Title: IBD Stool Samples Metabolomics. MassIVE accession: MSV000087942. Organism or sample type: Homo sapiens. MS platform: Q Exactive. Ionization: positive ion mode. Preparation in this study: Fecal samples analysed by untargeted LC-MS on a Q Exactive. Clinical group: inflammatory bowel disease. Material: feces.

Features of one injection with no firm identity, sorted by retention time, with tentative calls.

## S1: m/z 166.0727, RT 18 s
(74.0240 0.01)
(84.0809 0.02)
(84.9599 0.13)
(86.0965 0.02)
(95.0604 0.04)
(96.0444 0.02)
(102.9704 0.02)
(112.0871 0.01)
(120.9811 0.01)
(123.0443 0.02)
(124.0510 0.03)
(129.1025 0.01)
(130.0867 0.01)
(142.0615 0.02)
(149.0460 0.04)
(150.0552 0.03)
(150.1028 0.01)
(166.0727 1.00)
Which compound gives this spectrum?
C6H8N5O+; most likely C6H7N5O as [M+H]+. No structure assigned.

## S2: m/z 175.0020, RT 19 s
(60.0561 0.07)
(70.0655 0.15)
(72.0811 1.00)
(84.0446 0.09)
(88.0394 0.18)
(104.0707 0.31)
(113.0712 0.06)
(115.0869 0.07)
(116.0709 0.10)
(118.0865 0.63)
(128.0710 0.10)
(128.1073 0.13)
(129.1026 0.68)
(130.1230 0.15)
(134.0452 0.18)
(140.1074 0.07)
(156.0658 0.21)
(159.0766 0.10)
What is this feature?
Formula: undetermined. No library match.

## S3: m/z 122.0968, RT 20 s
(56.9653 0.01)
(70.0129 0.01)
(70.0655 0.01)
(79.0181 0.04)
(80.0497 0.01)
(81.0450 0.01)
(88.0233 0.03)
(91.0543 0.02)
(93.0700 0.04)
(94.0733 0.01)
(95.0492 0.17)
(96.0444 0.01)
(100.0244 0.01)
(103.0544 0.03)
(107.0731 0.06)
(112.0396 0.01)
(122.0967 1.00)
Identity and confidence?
C8H12N+; most likely C8H11N as [M+H]+. No structure assigned.

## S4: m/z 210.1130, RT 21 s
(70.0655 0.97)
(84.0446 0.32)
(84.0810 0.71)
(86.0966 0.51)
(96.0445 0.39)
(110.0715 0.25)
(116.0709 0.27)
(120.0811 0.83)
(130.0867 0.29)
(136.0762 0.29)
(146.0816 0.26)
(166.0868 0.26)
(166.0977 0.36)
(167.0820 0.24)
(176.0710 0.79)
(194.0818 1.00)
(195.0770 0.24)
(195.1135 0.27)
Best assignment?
Composition C11H16NO3+; not identified further. This scan alone may not settle the call. Confidence 0.95.
Peak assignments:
m/z 194.0818 C10H12NO3+ (loss of CH4)
m/z 176.0710 C10H10NO2+ (loss of CH6O)
m/z 166.0868 C9H12NO2+ (loss of C2H4O)
m/z 146.0816 C6H12NO3+ (loss of C5H4)
m/z 136.0762 C8H10NO+ (loss of C3H6O2)
m/z 130.0867 C6H12NO2+ (loss of C5H4O)
m/z 120.0811 C8H10N+ (loss of C3H6O3)
m/z 116.0709 C5H10NO2+ (loss of C6H6O)
m/z 96.0445 C5H6NO+ (loss of C6H10O2)
m/z 86.0966 C5H12N+ (loss of C6H4O3)
m/z 84.0810 C5H10N+ (loss of C6H6O3)
m/z 84.0446 C4H6NO+ (loss of C7H10O2)
m/z 70.0655 C4H8N+ (loss of C7H8O3)

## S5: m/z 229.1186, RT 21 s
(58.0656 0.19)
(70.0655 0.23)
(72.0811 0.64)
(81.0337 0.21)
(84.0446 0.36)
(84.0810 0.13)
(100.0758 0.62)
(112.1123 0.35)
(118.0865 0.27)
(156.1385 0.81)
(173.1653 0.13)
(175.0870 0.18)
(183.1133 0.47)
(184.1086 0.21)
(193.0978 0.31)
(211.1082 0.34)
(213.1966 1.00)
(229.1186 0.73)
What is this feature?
Best ion formula, uncertain: C10H17N2O4+. Class: Carboxylic acids and derivatives. Confidence 0.80.
Peak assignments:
m/z 229.1186 precursor
m/z 211.1082 C10H15N2O3+ (loss of H2O)
m/z 193.0978 C10H13N2O2+ (loss of 2 H2O)
m/z 183.1133 C9H15N2O2+ (loss of CH2O2)
m/z 175.0870 C10H11N2O+ (loss of 3 H2O)
m/z 118.0865 C5H12NO2+ (loss of C5H5NO2)
m/z 112.1123 C7H14N+ (loss of C3H3NO4)
m/z 100.0758 C5H10NO+ (loss of C5H7NO3)
m/z 84.0810 C5H10N+ (loss of C5H7NO4)
m/z 84.0446 C4H6NO+ (loss of C6H11NO3)
m/z 81.0337 C5H5O+ (loss of C5H12N2O3)
m/z 72.0811 C4H10N+ (loss of C6H7NO4)
m/z 70.0655 C4H8N+ (loss of C6H9NO4)
m/z 58.0656 C3H8N+ (loss of C7H9NO4)
Chance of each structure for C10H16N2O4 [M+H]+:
Pyroglutamylvaline, CC(C)C(NC(=O)C1CCC(=O)N1)C(=O)O, p=14%
other, p=86%

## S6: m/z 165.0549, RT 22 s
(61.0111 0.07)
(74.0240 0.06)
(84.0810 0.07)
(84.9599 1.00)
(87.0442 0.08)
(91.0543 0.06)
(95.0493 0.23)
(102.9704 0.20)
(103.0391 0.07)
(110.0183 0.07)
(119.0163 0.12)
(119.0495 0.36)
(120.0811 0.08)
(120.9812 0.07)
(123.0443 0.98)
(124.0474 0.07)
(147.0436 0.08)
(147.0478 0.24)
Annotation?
Composition C9H9O3+; not identified further. Confidence 1.00.
Peak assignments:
m/z 147.0436 C9H7O2+ (loss of H2O)
m/z 123.0443 C7H7O2+ (loss of C2H2O)
m/z 119.0495 C8H7O+ (loss of CH2O2)
m/z 95.0493 C6H7O+ (loss of C3H2O2)
m/z 91.0543 C7H7+ (loss of C2H2O3)

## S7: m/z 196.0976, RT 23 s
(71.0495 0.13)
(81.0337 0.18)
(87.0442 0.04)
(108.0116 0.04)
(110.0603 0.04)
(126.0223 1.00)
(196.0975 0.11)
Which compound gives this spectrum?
Composition C10H14NO3+; not identified further. This scan alone may not settle the call. Some main peaks are unassigned, so the spectrum may be mixed.

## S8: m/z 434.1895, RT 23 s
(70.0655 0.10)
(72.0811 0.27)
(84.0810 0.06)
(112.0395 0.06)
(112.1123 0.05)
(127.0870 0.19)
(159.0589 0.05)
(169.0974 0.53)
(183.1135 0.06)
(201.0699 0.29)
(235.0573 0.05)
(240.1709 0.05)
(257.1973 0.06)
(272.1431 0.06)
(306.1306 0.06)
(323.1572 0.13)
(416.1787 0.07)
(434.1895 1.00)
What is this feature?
C17H32N5O4S2+; most likely C17H31N5O4S2 as [M+H]+. No structure assigned. Class: Carboxylic acids and derivatives. Confidence 0.87.
Peak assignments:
m/z 434.1895 precursor
m/z 416.1787 C17H30N5O3S2+ (loss of H2O)
m/z 323.1572 C12H27N4O2S2+ (loss of C5H5NO2)
m/z 306.1306 C12H24N3O2S2+ (loss of C5H8N2O2)
m/z 272.1431 C12H22N3O2S+ (loss of C5H10N2O2S)
m/z 257.1973 C12H25N4O2+ (loss of C5H7NO2S2)
m/z 240.1709 C12H22N3O2+ (loss of C5H10N2O2S2)
m/z 183.1135 C9H15N2O2+
m/z 169.0974 C8H13N2O2+
m/z 159.0589 C6H11N2OS+
m/z 127.0870 C6H11N2O+
m/z 112.1123 C7H14N+
m/z 112.0395 C5H6NO2+
m/z 84.0810 C5H10N+
m/z 72.0811 C4H10N+
m/z 70.0655 C4H8N+

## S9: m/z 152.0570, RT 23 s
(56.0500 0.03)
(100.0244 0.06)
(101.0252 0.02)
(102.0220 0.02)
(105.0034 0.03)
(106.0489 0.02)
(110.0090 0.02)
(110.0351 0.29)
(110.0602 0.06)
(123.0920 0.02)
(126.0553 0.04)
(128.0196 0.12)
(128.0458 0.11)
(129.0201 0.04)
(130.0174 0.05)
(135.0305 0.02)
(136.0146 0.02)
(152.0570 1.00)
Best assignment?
Composition C5H6N5O+; not identified further.

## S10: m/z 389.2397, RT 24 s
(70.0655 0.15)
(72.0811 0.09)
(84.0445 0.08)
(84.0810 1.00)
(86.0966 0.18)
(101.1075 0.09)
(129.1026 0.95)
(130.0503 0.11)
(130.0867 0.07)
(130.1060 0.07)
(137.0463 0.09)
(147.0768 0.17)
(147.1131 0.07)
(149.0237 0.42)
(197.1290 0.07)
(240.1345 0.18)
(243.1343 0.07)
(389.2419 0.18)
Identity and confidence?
C17H33N4O6+; most likely C17H32N4O6 as [M+H]+. No structure assigned. Confidence 0.99.
Peak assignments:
m/z 389.2419 precursor
m/z 243.1343 C11H19N2O4+ (loss of C6H14N2O2)
m/z 240.1345 C11H18N3O3+ (loss of C6H15NO3)
m/z 197.1290 C10H17N2O2+ (loss of C7H16N2O4)
m/z 149.0237 C8H5O3+
m/z 147.1131 C6H15N2O2+
m/z 147.0768 C5H11N2O3+
m/z 137.0463 C5H5N4O+
m/z 130.0867 C6H12NO2+
m/z 130.0503 C5H8NO3+
m/z 129.1026 C6H13N2O+
m/z 101.1075 C5H13N2+
m/z 86.0966 C5H12N+
m/z 84.0810 C5H10N+
m/z 84.0445 C4H6NO+
m/z 72.0811 C4H10N+
m/z 70.0655 C4H8N+
Chance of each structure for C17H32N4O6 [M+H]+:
Lys-Glu-Ile, CCC(C)C(NC(=O)C(CCC(=O)O)NC(=O)C(N)CCCCN)C(=O)O, p=8%
Lys-Glu-Leu, CC(C)CC(NC(=O)C(CCC(=O)O)NC(=O)C(N)CCCCN)C(=O)O, p=8%
other, p=84%

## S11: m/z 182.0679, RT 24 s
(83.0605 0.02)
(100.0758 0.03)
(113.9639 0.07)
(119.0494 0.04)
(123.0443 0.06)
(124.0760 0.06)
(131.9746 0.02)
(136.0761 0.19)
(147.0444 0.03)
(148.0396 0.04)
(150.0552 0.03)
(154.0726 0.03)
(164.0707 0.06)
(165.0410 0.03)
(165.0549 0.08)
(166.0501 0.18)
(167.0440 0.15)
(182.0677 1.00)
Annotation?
Best ion formula, uncertain: C6H8N5O2+. This scan alone may not settle the call.

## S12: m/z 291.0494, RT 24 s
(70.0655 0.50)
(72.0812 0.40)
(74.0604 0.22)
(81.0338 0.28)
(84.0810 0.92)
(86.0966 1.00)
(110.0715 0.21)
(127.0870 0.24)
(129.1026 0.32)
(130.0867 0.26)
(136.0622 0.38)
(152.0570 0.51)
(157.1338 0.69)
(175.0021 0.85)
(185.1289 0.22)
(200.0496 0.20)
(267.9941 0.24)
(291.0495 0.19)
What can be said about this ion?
Best ion formula, uncertain: C10H12KN4O4+. This scan alone may not settle the call.

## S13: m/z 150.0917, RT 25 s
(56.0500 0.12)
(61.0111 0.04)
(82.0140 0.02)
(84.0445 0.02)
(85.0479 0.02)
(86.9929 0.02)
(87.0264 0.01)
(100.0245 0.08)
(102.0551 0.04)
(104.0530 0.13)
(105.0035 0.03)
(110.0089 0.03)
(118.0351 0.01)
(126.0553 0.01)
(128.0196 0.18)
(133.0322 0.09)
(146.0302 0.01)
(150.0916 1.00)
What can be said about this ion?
Best ion formula, uncertain: C9H12NO+. Another ion of the same compound would help confirm this.

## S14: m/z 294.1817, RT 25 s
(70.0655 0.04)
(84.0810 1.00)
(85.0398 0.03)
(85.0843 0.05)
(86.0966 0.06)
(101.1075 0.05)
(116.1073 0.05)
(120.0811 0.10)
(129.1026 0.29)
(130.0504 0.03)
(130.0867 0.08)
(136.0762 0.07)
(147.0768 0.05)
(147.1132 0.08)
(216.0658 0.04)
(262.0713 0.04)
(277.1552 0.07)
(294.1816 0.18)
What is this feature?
Tentatively Lysylphenylalanine, NCCCCC(N)C(=O)NC(Cc1ccccc1)C(=O)O or a related isomer (C15H23N3O3, [M+H]+). Confidence 0.55.
Peak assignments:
m/z 294.1816 precursor
m/z 277.1552 C15H21N2O3+ (loss of NH3)
m/z 147.1132 C6H15N2O2+ (loss of C9H9NO)
m/z 147.0768 C5H11N2O3+ (loss of C10H13N)
m/z 136.0762 C8H10NO+ (loss of C7H14N2O2)
m/z 130.0867 C6H12NO2+ (loss of C9H12N2O)
m/z 129.1026 C6H13N2O+ (loss of C9H11NO2)
m/z 120.0811 C8H10N+ (loss of C7H14N2O3)
m/z 116.1073 C6H14NO+ (loss of C9H10N2O2)
m/z 101.1075 C5H13N2+ (loss of C10H11NO3)
m/z 86.0966 C5H12N+
m/z 84.0810 C5H10N+
m/z 70.0655 C4H8N+
Chance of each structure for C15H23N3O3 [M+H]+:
Lysylphenylalanine, NCCCCC(N)C(=O)NC(Cc1ccccc1)C(=O)O, p=55%
phenylalanyllysine, NCCCCC(NC(=O)C(N)Cc1ccccc1)C(=O)O, p=6%
other, p=39%

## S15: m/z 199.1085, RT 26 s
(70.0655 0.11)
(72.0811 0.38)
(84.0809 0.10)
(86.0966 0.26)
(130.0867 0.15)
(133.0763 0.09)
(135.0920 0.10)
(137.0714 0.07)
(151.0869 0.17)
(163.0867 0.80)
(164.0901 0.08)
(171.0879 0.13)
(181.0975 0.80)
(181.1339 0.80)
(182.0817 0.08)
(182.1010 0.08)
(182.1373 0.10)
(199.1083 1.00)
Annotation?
C9H15N2O3+; most likely C9H14N2O3 as [M+H]+. No structure assigned. Confidence 0.85.
Peak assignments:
m/z 199.1083 precursor
m/z 182.0817 C9H12NO3+ (loss of NH3)
m/z 181.0975 C9H13N2O2+ (loss of H2O)
m/z 163.0867 C9H11N2O+ (loss of 2 H2O)
m/z 151.0869 C8H11N2O+ (loss of CH4O2)
m/z 137.0714 C7H9N2O+ (loss of C2H6O2)
m/z 135.0920 C8H11N2+ (loss of CH2O2 + H2O)
m/z 133.0763 C8H9N2+ (loss of CH6O3)
m/z 130.0867 C6H12NO2+ (loss of C3H3NO)
m/z 86.0966 C5H12N+ (loss of C4H3NO3)
m/z 84.0809 C5H10N+ (loss of C4H5NO3)
m/z 72.0811 C4H10N+ (loss of C5H5NO3)
m/z 70.0655 C4H8N+ (loss of C5H7NO3)
Chance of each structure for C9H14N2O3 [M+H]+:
2-Methyl-3-(2',3',4'-trihydroxybutyl)pyrazine, Cc1nccnc1CC(O)C(O)CO, p=33%
4-(6-methylpyrazin-2-yl)butane-1,2,3-triol, Cc1cncc(CC(O)C(O)CO)n1, p=4%
other, p=63%

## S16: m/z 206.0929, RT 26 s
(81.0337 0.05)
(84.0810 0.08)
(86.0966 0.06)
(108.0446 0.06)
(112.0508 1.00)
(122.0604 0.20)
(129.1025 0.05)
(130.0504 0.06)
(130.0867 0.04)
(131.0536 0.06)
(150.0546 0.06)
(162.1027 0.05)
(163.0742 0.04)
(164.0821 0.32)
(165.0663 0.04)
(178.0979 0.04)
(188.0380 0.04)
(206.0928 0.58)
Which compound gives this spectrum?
Best ion formula, uncertain: C10H12N3O2+. Confidence 0.81.
Peak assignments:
m/z 206.0928 precursor
m/z 178.0979 C9H12N3O+ (loss of CO)
m/z 165.0663 C8H9N2O2+ (loss of C2H3N)
m/z 164.0821 C8H10N3O+ (loss of C2H2O)
m/z 162.1027 C9H12N3+ (loss of CO2)
m/z 150.0546 C8H8NO2+ (loss of C2H4N2)
m/z 122.0604 C7H8NO+ (loss of C3H4N2O)
m/z 112.0508 C4H6N3O+ (loss of C6H6O)
m/z 108.0446 C6H6NO+ (loss of C4H6N2O)
m/z 81.0337 C5H5O+ (loss of C5H7N3O)

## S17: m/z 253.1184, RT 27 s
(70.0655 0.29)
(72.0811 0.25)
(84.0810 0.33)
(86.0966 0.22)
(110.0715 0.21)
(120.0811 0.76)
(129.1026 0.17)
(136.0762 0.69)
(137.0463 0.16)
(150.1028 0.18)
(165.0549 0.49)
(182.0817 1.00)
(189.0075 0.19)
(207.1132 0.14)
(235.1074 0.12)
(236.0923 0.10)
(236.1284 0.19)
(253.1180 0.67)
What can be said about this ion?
Tentatively H-Beta-Ala-Tyr-OH, NCCC(=O)NC(Cc1ccc(O)cc1)C(=O)O or a related isomer (C12H16N2O4, [M+H]+). Class: Carboxylic acids and derivatives. Confidence 0.51.
Peak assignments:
m/z 253.1180 precursor
m/z 236.0923 C12H14NO4+ (loss of NH3)
m/z 235.1074 C12H15N2O3+ (loss of H2O)
m/z 207.1132 C11H15N2O2+ (loss of CH2O2)
m/z 182.0817 C9H12NO3+ (loss of C3H5NO)
m/z 165.0549 C9H9O3+ (loss of C3H8N2O)
m/z 136.0762 C8H10NO+ (loss of C4H7NO3)
m/z 129.1026 C6H13N2O+ (loss of C6H4O3)
m/z 120.0811 C8H10N+ (loss of C4H7NO4)
m/z 86.0966 C5H12N+ (loss of C7H5NO4)
m/z 84.0810 C5H10N+ (loss of C7H7NO4)
m/z 72.0811 C4H10N+ (loss of C8H7NO4)
m/z 70.0655 C4H8N+ (loss of C8H9NO4)
Chance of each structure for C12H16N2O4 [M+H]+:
CC(N)C(=O)NC(Cc1ccc(O)cc1)C(=O)O, p=30%
CNCC(=O)NC(Cc1ccc(O)cc1)C(=O)O, p=8%
H-Beta-Ala-Tyr-OH, NCCC(=O)NC(Cc1ccc(O)cc1)C(=O)O, p=5%
other, p=57%

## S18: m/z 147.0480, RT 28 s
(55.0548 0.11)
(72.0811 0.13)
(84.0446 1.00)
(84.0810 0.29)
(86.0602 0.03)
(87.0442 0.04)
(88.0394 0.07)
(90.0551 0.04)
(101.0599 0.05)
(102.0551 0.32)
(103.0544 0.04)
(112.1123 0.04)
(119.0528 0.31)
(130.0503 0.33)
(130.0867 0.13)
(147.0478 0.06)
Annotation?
Mass differences fit CO to 119.0528. Small ions: 84.0446 C4H6NO+, 55.0548 C4H7+. Formula: undetermined. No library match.

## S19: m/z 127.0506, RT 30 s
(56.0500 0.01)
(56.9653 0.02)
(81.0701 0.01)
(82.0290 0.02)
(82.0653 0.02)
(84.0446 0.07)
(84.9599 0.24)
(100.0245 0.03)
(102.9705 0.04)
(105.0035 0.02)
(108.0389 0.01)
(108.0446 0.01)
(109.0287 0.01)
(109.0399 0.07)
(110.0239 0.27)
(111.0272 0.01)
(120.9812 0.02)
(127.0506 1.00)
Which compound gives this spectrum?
[M+H]+ of C5H6N2O2, probably Thymine, Cc1cnc(O)nc1O. Class: Diazines. Confidence 0.88.
Peak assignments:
m/z 127.0506 precursor
m/z 110.0239 C5H4NO2+ (loss of NH3)
m/z 109.0399 C5H5N2O+ (loss of H2O)
m/z 84.0446 C4H6NO+ (loss of HNCO)
m/z 82.0290 C4H4NO+ (loss of CH3NO)
m/z 56.0500 C3H6N+ (loss of C2HNO2)
Chance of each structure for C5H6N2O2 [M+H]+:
Thymine, Cc1cnc(O)nc1O, p=88%
other, p=12%

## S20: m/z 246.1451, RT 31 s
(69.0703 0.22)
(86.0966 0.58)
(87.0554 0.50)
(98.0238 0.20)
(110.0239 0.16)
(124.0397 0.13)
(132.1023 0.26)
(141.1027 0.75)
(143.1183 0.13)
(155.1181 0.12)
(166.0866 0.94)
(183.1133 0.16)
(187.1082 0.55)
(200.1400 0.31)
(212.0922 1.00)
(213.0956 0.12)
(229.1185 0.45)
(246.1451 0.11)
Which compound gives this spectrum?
C10H20N3O4+; most likely C10H19N3O4 as [M+H]+. No structure assigned. Confidence 0.99.
Peak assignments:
m/z 246.1451 precursor
m/z 229.1185 C10H17N2O4+ (loss of NH3)
m/z 200.1400 C9H18N3O2+ (loss of CH2O2)
m/z 187.1082 C8H15N2O3+ (loss of C2H5NO)
m/z 183.1133 C9H15N2O2+ (loss of CH5NO2)
m/z 166.0866 C9H12NO2+ (loss of CH8N2O2)
m/z 155.1181 C8H15N2O+ (loss of C2H5NO3)
m/z 143.1183 C7H15N2O+ (loss of C3H5NO3)
m/z 141.1027 C7H13N2O+ (loss of C3H7NO3)
m/z 132.1023 C6H14NO2+ (loss of C4H6N2O2)
m/z 124.0397 C6H6NO2+ (loss of C4H14N2O2)
m/z 110.0239 C5H4NO2+ (loss of C5H16N2O2)
m/z 98.0238 C4H4NO2+ (loss of C6H16N2O2)
m/z 87.0554 C3H7N2O+ (loss of C7H13NO3)
m/z 86.0966 C5H12N+ (loss of C5H8N2O4)
m/z 69.0703 C5H9+ (loss of C5H11N3O4)
Chance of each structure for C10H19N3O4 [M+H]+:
Asparaginyl-Isoleucine, CCC(C)C(NC(=O)C(N)CC(N)=O)C(=O)O, p=18%
Asn-Leu, CC(C)CC(NC(=O)C(N)CC(N)=O)C(=O)O, p=4%
other, p=78%

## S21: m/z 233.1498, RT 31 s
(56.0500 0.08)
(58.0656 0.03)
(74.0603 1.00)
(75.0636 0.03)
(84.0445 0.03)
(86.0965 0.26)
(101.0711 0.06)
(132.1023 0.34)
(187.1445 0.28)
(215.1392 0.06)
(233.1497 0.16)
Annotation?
C10H21N2O4+; most likely C10H20N2O4 as [M+H]+. No structure assigned. Class: Carboxylic acids and derivatives. Confidence 0.99.
Peak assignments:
m/z 233.1497 precursor
m/z 215.1392 C10H19N2O3+ (loss of H2O)
m/z 187.1445 C9H19N2O2+ (loss of CH2O2)
m/z 132.1023 C6H14NO2+ (loss of C4H7NO2)
m/z 101.0711 C4H9N2O+ (loss of C6H12O3)
m/z 86.0965 C5H12N+ (loss of C5H9NO4)
m/z 74.0603 C3H8NO+ (loss of C7H13NO3)
m/z 56.0500 C3H6N+ (loss of C7H15NO4)
Chance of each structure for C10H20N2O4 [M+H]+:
Threonylleucine, CC(C)CC(NC(=O)C(N)C(C)O)C(=O)O, p=30%
Thr-Ile, CCC(C)C(NC(=O)C(N)C(C)O)C(=O)O, p=10%
other, p=60%

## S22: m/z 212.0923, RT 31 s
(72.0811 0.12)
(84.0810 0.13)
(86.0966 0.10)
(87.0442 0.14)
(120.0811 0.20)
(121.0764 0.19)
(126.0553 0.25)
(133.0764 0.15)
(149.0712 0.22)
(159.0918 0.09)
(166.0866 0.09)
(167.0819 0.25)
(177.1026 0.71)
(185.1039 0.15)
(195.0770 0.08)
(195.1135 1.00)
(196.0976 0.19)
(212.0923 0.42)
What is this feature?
Best ion formula, uncertain: C10H14NO4+. Some main peaks are unassigned, so the spectrum may be mixed.

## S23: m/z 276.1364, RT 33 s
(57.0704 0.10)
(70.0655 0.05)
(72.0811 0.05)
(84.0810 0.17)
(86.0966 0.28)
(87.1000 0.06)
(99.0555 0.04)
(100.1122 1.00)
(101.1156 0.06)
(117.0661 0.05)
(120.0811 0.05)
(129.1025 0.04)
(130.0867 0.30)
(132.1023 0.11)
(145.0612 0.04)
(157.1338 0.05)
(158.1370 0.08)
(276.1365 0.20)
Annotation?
Small ions: 132.1023 C6H14NO2+, 130.0867 C6H12NO2+, 120.0811 C8H10N+, 100.1122 C6H14N+, 86.0966 C5H12N+, 84.0810 C5H10N+, 70.0655 C4H8N+, 57.0704 C4H9+. Formula candidates: C12H23NO4P+ (score 0.28, explains 65%). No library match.

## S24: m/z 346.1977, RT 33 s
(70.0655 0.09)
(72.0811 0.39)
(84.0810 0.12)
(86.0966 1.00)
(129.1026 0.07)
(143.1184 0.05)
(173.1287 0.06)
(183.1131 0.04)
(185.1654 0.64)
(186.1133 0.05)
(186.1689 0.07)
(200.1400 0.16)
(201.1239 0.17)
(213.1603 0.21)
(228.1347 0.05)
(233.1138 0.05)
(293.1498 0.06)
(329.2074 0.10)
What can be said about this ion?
C15H28N3O6+; most likely C15H27N3O6 as [M+H]+. No structure assigned. Class: Polypeptides. Confidence 0.96.
Peak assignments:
m/z 293.1498 C15H21N2O4+ (loss of 2 H2O + NH3)
m/z 233.1138 C9H17N2O5+ (loss of C6H11NO)
m/z 228.1347 C10H18N3O3+ (loss of C5H10O3)
m/z 213.1603 C11H21N2O2+ (loss of C4H7NO4)
m/z 201.1239 C9H17N2O3+ (loss of C6H11NO3)
m/z 200.1400 C9H18N3O2+ (loss of C6H10O4)
m/z 186.1133 C9H16NO3+ (loss of C6H12N2O3)
m/z 185.1654 C10H21N2O+ (loss of C5H7NO5)
m/z 183.1131 C9H15N2O2+ (loss of C6H13NO4)
m/z 173.1287 C8H17N2O2+ (loss of C7H11NO4)
m/z 143.1184 C7H15N2O+
m/z 129.1026 C6H13N2O+
m/z 86.0966 C5H12N+
m/z 84.0810 C5H10N+
m/z 72.0811 C4H10N+
m/z 70.0655 C4H8N+
Chance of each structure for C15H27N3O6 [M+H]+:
Val-Leu-Asp, CC(C)CC(NC(=O)C(N)C(C)C)C(=O)NC(CC(=O)O)C(=O)O, p=11%
Val-Ile-Asp, CCC(C)C(NC(=O)C(N)C(C)C)C(=O)NC(CC(=O)O)C(=O)O, p=5%
Leu-Val-Asp, CC(C)CC(N)C(=O)NC(C(=O)NC(CC(=O)O)C(=O)O)C(C)C, p=3%
other, p=81%

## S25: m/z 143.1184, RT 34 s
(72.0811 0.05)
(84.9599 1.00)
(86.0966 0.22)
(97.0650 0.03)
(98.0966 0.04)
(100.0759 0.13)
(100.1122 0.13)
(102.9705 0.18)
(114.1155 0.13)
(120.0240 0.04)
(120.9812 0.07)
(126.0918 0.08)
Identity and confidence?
Best ion formula, uncertain: C7H15N2O+. Some main peaks are unassigned, so the spectrum may be mixed.
